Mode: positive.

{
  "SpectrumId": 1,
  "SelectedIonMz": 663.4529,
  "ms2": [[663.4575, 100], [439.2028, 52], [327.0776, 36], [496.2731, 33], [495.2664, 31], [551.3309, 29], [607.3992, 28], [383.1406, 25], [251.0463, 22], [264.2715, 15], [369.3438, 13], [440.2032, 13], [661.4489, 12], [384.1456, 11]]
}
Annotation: C42H64O4P+; most likely C42H63O4P as [M+H]+. No structure assigned. Retention time: 836 s.
Candidates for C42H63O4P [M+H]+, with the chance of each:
  Tris(2,4-di-tert-butylphenyl)phosphate, CC(C)(C)c1ccc(OP(=O)(Oc2ccc(C(C)(C)C)cc2C(C)(C)C)Oc2ccc(C(C)(C)C)cc2C(C)(C)C)c(C(C)(C)C)c1 (20%)
  tris(2,6-ditert-butylphenyl) phosphate, CC(C)(C)c1cccc(C(C)(C)C)c1OP(=O)(Oc1c(C(C)(C)C)cccc1C(C)(C)C)Oc1c(C(C)(C)C)cccc1C(C)(C)C (3%)
  other (77%)
Annotated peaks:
  251.0463 C12H12O4P+
  327.0776 C18H16O4P+
  383.1406 C22H24O4P+
  439.2028 C26H32O4P+
  495.2664 C30H40O4P+
  496.2731 C30H41O4P+•
  551.3309 C34H48O4P+
  663.4575 C42H64O4P+ (precursor)

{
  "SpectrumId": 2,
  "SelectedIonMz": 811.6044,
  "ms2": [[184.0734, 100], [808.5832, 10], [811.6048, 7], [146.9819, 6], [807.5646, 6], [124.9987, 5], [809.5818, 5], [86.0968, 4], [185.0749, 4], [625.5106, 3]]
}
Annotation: [M+H]+ of PC 38:4, C46H84NO8P. What was isolated is the M+1 isotope of that ion. Retention time: 860 s.

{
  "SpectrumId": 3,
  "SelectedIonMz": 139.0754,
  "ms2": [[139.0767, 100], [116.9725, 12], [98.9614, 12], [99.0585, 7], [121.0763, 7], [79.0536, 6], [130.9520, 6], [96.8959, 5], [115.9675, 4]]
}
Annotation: Best ion formula, uncertain: C8H11O2+. Retention time: 866 s.

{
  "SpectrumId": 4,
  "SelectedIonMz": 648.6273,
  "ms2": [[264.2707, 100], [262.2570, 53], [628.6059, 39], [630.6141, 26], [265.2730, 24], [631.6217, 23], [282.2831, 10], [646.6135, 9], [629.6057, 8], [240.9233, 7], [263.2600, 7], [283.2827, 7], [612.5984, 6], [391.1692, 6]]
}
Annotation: Ion formula C42H82NO3+; adduct and structure open. A better scan would help confirm this. Retention time: 864 s.

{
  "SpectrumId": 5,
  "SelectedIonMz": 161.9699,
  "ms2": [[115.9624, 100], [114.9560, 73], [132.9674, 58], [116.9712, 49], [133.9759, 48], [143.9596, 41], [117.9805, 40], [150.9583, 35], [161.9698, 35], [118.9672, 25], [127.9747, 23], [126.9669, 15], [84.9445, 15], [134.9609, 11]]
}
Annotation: Reads as inorganic or metal-containing ion. Retention time: 885 s.

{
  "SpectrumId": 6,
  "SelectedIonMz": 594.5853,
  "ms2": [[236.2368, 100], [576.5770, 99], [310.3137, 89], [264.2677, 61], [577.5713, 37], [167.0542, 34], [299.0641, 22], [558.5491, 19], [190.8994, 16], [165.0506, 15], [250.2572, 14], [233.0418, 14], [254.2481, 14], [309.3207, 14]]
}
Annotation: Best ion formula, uncertain: C38H76NO3+. Some main peaks are unassigned, so the spectrum may be mixed. Retention time: 850 s.

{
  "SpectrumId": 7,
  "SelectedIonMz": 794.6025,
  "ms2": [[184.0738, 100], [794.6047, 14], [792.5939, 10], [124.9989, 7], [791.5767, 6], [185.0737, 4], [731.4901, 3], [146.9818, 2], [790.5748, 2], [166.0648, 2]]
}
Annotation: Best ion formula, uncertain: C46H85NO7P+. Retention time: 840 s.
Annotated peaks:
  124.9989 C2H6O4P+
  184.0738 C5H15NO4P+
  794.6047 C46H85NO7P+ (precursor)

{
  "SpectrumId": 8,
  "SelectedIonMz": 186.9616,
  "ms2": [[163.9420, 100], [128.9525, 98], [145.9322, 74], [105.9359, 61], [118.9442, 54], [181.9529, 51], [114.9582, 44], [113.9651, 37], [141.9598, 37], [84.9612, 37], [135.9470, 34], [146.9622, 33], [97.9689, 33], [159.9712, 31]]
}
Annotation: Reads as inorganic or metal-containing ion. Retention time: 901 s.

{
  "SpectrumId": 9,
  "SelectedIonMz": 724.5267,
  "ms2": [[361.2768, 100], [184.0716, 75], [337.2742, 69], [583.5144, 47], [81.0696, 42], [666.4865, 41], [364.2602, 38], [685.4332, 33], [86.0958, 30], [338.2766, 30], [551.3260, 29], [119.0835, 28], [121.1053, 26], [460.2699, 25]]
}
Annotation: Best ion formula, uncertain: C41H75NO7P+. Retention time: 864 s.

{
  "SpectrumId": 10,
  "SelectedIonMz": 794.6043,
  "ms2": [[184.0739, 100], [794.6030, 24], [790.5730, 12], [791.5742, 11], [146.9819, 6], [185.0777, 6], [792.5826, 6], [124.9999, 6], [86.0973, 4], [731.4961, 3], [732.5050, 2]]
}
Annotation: Best ion formula, uncertain: C46H85NO7P+. Retention time: 877 s.
Annotated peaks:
  86.0973 C5H12N+
  124.9999 C2H6O4P+
  184.0739 C5H15NO4P+
  794.6030 C46H85NO7P+ (precursor)

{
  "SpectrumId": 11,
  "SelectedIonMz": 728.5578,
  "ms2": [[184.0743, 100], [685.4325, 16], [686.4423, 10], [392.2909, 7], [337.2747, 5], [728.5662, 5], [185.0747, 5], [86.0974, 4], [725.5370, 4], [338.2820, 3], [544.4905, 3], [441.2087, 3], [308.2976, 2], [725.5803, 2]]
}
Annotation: Best ion formula, uncertain: C41H79NO7P+. Retention time: 833 s.
Annotated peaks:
  86.0974 C5H12N+
  184.0743 C5H15NO4P+
  337.2747 C21H37O3+
  392.2909 C20H43NO4P+
  728.5662 C41H79NO7P+ (precursor)

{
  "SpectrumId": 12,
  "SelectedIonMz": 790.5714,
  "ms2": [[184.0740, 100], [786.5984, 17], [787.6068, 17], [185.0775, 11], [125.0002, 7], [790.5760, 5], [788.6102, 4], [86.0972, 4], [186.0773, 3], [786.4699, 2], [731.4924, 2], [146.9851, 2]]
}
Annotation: C46H81NO7P+; most likely C46H80NO7P as [M+H]+. No structure assigned. Retention time: 866 s.
Annotated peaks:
  125.0002 C2H6O4P+
  184.0740 C5H15NO4P+
  790.5760 C46H81NO7P+ (precursor)

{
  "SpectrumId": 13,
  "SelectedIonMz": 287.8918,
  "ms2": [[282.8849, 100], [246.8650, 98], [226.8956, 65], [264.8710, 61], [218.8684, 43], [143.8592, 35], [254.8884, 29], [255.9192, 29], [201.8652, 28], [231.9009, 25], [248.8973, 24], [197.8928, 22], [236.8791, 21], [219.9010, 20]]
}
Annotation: Reads as inorganic or metal-containing ion. A better scan would help confirm this. Retention time: 900 s.

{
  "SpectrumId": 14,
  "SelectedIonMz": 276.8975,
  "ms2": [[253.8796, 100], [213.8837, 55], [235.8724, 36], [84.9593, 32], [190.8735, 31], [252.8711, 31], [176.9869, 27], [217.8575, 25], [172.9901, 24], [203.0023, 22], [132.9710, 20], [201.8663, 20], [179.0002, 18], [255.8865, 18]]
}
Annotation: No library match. No confident formula. Losses from the precursor: C2H5NO2 to 201.8663. Retention time: 899 s.

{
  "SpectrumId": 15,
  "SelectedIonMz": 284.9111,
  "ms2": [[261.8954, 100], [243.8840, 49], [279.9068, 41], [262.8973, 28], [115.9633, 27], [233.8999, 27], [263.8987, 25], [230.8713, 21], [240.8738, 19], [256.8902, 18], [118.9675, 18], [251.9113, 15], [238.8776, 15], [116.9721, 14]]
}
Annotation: Reads as inorganic or metal-containing ion. A better scan would help confirm this. Retention time: 840 s.

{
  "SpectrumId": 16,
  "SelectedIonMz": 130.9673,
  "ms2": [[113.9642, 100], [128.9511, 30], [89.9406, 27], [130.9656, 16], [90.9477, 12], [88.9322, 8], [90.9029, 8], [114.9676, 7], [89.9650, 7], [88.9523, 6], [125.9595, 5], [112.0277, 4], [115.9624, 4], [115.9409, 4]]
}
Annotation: Reads as inorganic or metal-containing ion. Retention time: 899 s.

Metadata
Organism: Homo sapiens
Instrument: maXis 4G
Preparation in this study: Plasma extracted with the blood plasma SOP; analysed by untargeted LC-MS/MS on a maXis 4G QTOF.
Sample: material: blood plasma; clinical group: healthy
Title: Nobel twin study blood plasma
Tags: blood, serum, twins, NAFLD, Cirrhosis
